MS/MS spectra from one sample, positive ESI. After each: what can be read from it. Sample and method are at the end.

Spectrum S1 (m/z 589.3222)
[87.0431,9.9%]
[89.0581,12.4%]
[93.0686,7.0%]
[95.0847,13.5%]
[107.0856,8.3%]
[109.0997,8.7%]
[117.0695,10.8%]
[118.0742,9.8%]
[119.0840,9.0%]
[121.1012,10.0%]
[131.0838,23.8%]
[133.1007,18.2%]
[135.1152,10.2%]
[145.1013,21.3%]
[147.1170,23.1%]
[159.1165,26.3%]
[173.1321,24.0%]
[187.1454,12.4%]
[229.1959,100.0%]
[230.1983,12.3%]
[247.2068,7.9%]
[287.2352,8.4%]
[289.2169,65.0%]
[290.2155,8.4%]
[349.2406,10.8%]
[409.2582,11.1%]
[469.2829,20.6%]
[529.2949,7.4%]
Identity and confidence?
Neutral losses: C6H12O6 to 409.2582. By mass alone: 173.1321 C13H17+, 159.1165 C12H15+, 133.1007 C10H13+, 117.0695 C9H9+, 107.0856 C8H11+, 95.0847 C7H11+, 93.0686 C7H9+, 87.0431 C4H7O2+. No formula scored well. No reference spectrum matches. Eluted at 4.7 min.

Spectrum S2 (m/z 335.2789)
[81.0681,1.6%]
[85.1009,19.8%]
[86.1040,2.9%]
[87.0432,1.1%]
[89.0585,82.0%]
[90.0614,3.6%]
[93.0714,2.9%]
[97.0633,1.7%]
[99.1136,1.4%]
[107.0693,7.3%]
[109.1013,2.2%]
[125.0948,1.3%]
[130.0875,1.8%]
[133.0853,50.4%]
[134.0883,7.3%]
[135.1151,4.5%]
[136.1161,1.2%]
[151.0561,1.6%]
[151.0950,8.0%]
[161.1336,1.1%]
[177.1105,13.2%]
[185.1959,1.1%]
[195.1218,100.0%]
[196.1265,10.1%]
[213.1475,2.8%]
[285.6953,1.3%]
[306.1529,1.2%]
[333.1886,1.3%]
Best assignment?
[M+H]+ of C18H38O5; a weak lead is 2-[2-[2-(2-decoxyethoxy)ethoxy]ethoxy]ethanol, CCCCCCCCCCOCCOCCOCCOCCO or something close to it. Likely class: Organooxygen compounds. Eluted at 4.6 min.
Peak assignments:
- 195.1218 = C8H19O5+ (loss of C10H20)
- 151.0950 = C6H15O4+ (loss of C12H24O)
- 135.1151 = C10H15+
- 107.0693 = C4H11O3+
- 85.1009 = C6H13+
Chance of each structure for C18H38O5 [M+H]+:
- 0.56 2-[2-[2-(2-decoxyethoxy)ethoxy]ethoxy]ethanol, CCCCCCCCCCOCCOCCOCCOCCO
- 0.06 2-[2-[2-[2-(3-methylnonoxy)ethoxy]ethoxy]ethoxy]ethanol, CCCCCCC(C)CCOCCOCCOCCOCCO
- 0.03 2-[2-[2-[2-(2-methylnonoxy)ethoxy]ethoxy]ethoxy]ethanol, CCCCCCCC(C)COCCOCCOCCOCCO
- 0.35 other

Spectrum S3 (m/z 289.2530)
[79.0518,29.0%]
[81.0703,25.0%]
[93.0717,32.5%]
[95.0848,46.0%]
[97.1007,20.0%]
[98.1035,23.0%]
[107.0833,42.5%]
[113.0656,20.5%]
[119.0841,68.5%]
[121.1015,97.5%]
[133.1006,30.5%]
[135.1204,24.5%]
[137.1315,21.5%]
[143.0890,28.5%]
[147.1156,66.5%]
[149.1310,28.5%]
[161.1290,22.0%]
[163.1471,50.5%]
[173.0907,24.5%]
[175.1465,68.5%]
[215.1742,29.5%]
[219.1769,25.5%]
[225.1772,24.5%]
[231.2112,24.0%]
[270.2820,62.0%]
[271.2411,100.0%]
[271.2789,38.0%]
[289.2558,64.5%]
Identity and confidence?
Neutral losses: H2O to 271.2411. By mass alone: 163.1471 C12H19+, 149.1310 C11H17+, 147.1156 C11H15+, 137.1315 C10H17+, 133.1006 C10H13+, 97.1007 C7H13+, 95.0848 C7H11+. No formula scored well. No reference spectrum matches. Eluted at 4.8 min.

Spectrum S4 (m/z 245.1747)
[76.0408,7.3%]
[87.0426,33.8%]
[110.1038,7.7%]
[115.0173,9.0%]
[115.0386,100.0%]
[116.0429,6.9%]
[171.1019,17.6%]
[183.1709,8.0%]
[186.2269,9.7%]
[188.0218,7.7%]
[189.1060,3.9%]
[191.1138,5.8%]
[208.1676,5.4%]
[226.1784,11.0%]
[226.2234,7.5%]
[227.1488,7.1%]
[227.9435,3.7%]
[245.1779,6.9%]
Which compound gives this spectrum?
C13H25O4+; most likely C13H24O4 as [M+H]+. No structure assigned. Likely class: Fatty Acyls. A better scan would help confirm this. Eluted at 4.7 min.
Peak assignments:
- 115.0386 = C5H7O3+ (loss of C8H18O)
- 87.0426 = C4H7O2+ (loss of C9H18O2)

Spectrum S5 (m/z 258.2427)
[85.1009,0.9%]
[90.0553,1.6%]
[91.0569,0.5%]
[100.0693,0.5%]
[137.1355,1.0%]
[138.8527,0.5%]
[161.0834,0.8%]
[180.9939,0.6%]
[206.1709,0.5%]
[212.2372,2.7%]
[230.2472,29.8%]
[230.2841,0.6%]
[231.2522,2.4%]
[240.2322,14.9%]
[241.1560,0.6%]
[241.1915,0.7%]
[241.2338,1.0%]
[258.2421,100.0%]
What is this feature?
C15H32NO2+; most likely C15H31NO2 as [M+H]+. No structure assigned. A better scan would help confirm this. Eluted at 4.7 min.
Peak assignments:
- 258.2421 = precursor
- 230.2472 = C14H32NO+ (loss of CO)
- 90.0553 = C3H8NO2+ (loss of C12H24)
Chance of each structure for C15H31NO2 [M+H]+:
- 0.20 Lauric isopropanolamide, CCCCCCCCCCCC(=O)NCC(C)O
- 0.80 other

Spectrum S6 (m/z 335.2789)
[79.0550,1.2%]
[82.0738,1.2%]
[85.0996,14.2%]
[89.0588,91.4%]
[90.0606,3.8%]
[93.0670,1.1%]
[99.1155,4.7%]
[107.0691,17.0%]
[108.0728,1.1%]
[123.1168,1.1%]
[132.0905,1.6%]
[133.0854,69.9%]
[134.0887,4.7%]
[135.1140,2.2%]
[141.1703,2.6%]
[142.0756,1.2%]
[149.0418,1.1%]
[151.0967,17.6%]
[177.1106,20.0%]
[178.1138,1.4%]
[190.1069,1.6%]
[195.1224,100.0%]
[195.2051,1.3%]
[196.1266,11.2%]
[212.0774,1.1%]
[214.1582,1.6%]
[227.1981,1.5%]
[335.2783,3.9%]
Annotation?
[M+H]+ of C18H38O5; a weak lead is 2-[2-[2-(2-decoxyethoxy)ethoxy]ethoxy]ethanol, CCCCCCCCCCOCCOCCOCCOCCO or something close to it. Eluted at 4.6 min.
Peak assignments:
- 335.2783 = precursor
- 195.1224 = C8H19O5+ (loss of C10H20)
- 107.0691 = C4H11O3+
- 99.1155 = C7H15+
Chance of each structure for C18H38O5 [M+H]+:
- 0.56 2-[2-[2-(2-decoxyethoxy)ethoxy]ethoxy]ethanol, CCCCCCCCCCOCCOCCOCCOCCO
- 0.06 2-[2-[2-[2-(3-methylnonoxy)ethoxy]ethoxy]ethoxy]ethanol, CCCCCCC(C)CCOCCOCCOCCOCCO
- 0.03 2-[2-[2-[2-(2-methylnonoxy)ethoxy]ethoxy]ethoxy]ethanol, CCCCCCCC(C)COCCOCCOCCOCCO
- 0.35 other

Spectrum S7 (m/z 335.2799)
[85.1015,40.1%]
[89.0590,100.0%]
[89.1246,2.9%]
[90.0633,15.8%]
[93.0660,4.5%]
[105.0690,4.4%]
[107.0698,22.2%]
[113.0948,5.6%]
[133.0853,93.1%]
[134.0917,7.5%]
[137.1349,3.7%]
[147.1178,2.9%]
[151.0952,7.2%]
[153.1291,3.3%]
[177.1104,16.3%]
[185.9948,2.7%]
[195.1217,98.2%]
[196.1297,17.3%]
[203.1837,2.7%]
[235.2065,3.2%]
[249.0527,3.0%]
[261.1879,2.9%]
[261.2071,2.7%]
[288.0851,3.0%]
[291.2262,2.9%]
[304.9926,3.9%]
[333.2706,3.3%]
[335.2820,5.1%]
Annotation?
[M+H]+ of C18H38O5; a weak lead is 2-[2-[2-(2-decoxyethoxy)ethoxy]ethoxy]ethanol, CCCCCCCCCCOCCOCCOCCOCCO or something close to it. Likely class: Organooxygen compounds. Eluted at 4.6 min.
Peak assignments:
- 195.1217 = C8H19O5+ (loss of C10H20)
- 151.0952 = C6H15O4+ (loss of C12H24O)
- 113.0948 = C7H13O+
- 107.0698 = C4H11O3+
- 105.0690 = C8H9+
- 85.1015 = C6H13+
Chance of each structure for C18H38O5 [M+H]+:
- 0.55 2-[2-[2-(2-decoxyethoxy)ethoxy]ethoxy]ethanol, CCCCCCCCCCOCCOCCOCCOCCO
- 0.06 2-[2-[2-[2-(3-methylnonoxy)ethoxy]ethoxy]ethoxy]ethanol, CCCCCCC(C)CCOCCOCCOCCOCCO
- 0.03 2-[2-[2-[2-(2-methylnonoxy)ethoxy]ethoxy]ethoxy]ethanol, CCCCCCCC(C)COCCOCCOCCOCCO
- 0.36 other

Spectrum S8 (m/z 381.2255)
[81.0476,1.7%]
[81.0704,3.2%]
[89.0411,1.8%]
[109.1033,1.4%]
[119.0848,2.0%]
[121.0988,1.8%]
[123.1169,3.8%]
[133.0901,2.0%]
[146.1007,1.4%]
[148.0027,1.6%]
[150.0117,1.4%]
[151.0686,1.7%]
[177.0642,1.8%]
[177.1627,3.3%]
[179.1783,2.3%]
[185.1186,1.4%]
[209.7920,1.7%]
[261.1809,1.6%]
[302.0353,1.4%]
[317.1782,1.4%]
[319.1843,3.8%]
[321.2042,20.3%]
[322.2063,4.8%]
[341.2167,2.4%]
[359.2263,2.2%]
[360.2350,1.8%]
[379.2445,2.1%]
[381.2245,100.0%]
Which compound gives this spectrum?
Ion formula probably C19H34NaO6+. A better scan would help confirm this. Eluted at 4.8 min.
Peak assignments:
- 381.2245 = precursor
- 321.2042 = C19H29O4+ (loss of H5NaO2)
- 261.1809 = C15H26NaO2+ (loss of C4H8O4)
- 179.1783 = C13H23+
- 177.1627 = C13H21+
- 123.1169 = C9H15+
- 119.0848 = C9H11+
- 81.0704 = C6H9+

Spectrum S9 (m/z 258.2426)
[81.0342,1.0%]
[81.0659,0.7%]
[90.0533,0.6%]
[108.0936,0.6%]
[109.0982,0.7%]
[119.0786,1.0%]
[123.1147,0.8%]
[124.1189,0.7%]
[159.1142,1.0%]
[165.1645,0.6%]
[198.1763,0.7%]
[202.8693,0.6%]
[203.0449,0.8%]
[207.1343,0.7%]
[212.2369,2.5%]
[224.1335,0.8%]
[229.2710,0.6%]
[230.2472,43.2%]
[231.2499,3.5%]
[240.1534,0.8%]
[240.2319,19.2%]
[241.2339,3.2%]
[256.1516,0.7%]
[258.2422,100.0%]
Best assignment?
C15H32NO2+; most likely C15H31NO2 as [M+H]+. No structure assigned. A better scan would help confirm this. Eluted at 4.7 min.
Peak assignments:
- 258.2422 = precursor
- 230.2472 = C14H32NO+ (loss of CO)
- 212.2369 = C14H30N+ (loss of CH2O2)
Chance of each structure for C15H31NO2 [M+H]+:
- 0.20 Lauric isopropanolamide, CCCCCCCCCCCC(=O)NCC(C)O
- 0.80 other

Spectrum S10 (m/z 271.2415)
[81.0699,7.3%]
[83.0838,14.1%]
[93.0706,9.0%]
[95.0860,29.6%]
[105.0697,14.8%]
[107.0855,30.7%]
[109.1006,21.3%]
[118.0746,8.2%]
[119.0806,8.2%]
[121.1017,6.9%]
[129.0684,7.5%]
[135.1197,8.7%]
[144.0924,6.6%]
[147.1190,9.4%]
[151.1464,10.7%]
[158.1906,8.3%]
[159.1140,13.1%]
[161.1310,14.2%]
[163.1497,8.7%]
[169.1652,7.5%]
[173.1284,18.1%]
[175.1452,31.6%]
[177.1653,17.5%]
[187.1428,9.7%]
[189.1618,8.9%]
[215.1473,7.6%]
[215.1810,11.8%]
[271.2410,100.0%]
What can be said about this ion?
Composition C20H31+; not identified further. Eluted at 4.8 min.

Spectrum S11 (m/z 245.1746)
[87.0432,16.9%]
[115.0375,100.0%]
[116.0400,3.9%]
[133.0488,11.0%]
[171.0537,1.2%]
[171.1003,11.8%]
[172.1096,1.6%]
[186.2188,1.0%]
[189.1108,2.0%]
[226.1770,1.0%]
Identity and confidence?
C13H25O4+; most likely C13H24O4 as [M+H]+. No structure assigned. Likely class: Fatty Acyls. A better scan would help confirm this. Eluted at 4.6 min.
Peak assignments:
- 171.1003 = C9H15O3+ (loss of C4H10O)
- 133.0488 = C5H9O4+ (loss of C8H16)
- 115.0375 = C5H7O3+ (loss of C8H18O)
- 87.0432 = C4H7O2+ (loss of C9H18O2)

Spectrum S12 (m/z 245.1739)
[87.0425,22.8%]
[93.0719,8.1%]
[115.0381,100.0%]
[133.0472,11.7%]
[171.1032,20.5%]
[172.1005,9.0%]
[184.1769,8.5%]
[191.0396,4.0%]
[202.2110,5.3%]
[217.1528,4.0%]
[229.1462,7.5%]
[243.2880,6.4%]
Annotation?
Ion formula probably C13H25O4+. A better scan would help confirm this. Eluted at 4.7 min.
Peak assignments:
- 115.0381 = C5H7O3+ (loss of C8H18O)

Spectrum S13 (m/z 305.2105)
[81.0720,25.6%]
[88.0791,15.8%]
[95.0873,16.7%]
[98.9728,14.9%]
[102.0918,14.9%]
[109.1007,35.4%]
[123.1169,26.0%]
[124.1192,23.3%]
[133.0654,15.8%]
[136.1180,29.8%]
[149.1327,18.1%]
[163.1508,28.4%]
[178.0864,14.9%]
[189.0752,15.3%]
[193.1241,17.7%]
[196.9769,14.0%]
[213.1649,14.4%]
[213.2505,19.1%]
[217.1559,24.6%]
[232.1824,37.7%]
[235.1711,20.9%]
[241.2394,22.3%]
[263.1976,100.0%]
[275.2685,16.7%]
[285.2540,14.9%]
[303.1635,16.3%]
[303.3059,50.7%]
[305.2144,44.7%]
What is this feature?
Ion formula probably C19H29O3+. Much of the strong signal is not assigned to this ion. Eluted at 4.8 min.

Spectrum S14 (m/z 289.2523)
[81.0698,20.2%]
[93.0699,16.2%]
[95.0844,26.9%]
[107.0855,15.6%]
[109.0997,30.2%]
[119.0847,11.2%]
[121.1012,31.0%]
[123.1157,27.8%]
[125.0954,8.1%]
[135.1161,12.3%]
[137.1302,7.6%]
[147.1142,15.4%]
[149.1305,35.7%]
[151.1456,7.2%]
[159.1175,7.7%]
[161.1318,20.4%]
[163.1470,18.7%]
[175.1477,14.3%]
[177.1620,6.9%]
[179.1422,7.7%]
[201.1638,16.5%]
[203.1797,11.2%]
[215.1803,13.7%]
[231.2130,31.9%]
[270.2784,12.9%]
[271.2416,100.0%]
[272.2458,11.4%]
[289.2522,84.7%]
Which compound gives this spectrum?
C20H33O+; most likely C20H32O as [M+H]+. No structure assigned. Eluted at 4.8 min.
Peak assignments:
- 289.2522 = precursor
- 271.2416 = C20H31+ (loss of H2O)
- 179.1422 = C12H19O+ (loss of C8H14)
- 177.1620 = C13H21+ (loss of C7H12O)
- 175.1477 = C13H19+ (loss of C7H14O)
- 163.1470 = C12H19+ (loss of C8H14O)
- 161.1318 = C12H17+ (loss of C8H16O)
- 135.1161 = C10H15+ (loss of C10H18O)
- 125.0954 = C8H13O+ (loss of C12H20)
- 123.1157 = C9H15+ (loss of C11H18O)
- 121.1012 = C9H13+ (loss of C11H20O)
- 119.0847 = C9H11+ (loss of C11H22O)
- 109.0997 = C8H13+ (loss of C12H20O)
- 107.0855 = C8H11+ (loss of C12H22O)
- 95.0844 = C7H11+ (loss of C13H22O)
- 93.0699 = C7H9+ (loss of C13H24O)
- 81.0698 = C6H9+

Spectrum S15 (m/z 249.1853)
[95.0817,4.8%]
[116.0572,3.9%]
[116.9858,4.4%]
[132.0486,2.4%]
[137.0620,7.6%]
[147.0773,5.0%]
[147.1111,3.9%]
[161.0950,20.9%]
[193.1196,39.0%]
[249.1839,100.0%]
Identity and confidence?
Composition C16H25O2+; not identified further. A better scan would help confirm this. Eluted at 4.7 min.

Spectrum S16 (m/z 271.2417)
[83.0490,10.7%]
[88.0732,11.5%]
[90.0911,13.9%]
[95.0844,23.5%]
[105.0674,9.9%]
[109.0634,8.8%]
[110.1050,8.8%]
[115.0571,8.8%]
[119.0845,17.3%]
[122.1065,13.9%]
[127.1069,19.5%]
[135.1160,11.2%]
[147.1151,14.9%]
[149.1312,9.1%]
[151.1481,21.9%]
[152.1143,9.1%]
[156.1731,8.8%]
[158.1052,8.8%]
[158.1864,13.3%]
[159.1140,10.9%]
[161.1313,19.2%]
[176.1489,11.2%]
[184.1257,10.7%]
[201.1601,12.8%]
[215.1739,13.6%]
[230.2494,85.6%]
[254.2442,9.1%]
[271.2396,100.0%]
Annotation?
Ion formula probably C20H31+. Eluted at 4.8 min.

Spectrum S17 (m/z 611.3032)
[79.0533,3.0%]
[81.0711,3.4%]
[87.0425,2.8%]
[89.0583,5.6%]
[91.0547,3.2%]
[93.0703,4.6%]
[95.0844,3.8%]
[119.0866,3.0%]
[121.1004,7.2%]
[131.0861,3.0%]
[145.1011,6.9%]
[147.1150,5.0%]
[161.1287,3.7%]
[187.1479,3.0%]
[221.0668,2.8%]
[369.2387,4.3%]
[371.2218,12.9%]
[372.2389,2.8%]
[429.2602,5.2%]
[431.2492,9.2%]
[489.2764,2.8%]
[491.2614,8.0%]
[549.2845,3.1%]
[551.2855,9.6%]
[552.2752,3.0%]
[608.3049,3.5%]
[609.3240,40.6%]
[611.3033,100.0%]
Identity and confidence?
By mass alone: 121.1004 C9H13+, 95.0844 C7H11+, 79.0533 C6H7+. No formula scored well. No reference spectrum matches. Eluted at 4.5 min.

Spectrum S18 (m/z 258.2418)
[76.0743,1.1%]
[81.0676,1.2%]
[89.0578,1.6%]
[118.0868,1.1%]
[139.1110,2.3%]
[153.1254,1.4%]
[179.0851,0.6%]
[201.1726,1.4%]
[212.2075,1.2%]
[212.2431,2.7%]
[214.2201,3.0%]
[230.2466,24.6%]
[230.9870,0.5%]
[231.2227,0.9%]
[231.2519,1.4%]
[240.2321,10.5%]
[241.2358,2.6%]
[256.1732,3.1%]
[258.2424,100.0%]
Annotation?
C15H32NO2+; most likely C15H31NO2 as [M+H]+. No structure assigned. A better scan would help confirm this. Eluted at 4.7 min.
Peak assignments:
- 258.2424 = precursor
- 230.2466 = C14H32NO+ (loss of CO)
- 139.1110 = C9H15O+ (loss of C6H17NO)
- 76.0743 = C3H10NO+ (loss of C12H22O)
Chance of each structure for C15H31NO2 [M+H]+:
- 0.20 Lauric isopropanolamide, CCCCCCCCCCCC(=O)NCC(C)O
- 0.80 other

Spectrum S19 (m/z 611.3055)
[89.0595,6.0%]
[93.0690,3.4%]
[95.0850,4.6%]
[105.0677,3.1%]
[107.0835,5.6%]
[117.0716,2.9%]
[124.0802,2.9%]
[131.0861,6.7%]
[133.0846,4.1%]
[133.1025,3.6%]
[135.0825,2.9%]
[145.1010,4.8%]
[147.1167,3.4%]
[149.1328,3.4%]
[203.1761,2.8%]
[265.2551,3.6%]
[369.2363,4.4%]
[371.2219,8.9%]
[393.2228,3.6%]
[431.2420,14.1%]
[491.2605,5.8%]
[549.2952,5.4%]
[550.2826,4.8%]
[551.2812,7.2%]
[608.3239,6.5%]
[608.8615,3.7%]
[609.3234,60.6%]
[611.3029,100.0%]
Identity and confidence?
Neutral losses: C2H4O2 to 551.2812. By mass alone: 145.1010 C11H13+, 95.0850 C7H11+, 93.0690 C7H9+, 89.0595 C4H9O2+. No formula scored well. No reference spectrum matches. Eluted at 4.6 min.

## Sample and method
Organism or sample type: Homo sapiens
Instrument: maXis
Preparation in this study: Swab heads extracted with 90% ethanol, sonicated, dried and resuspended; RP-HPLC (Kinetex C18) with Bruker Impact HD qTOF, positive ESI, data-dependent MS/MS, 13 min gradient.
Extract: 90% ethanol
Method: RP C18 LC-MS/MS positive, maXis qTOF
Material: feces (swab extract)
Title: AMG 500 antibiotics 09222016
Accession: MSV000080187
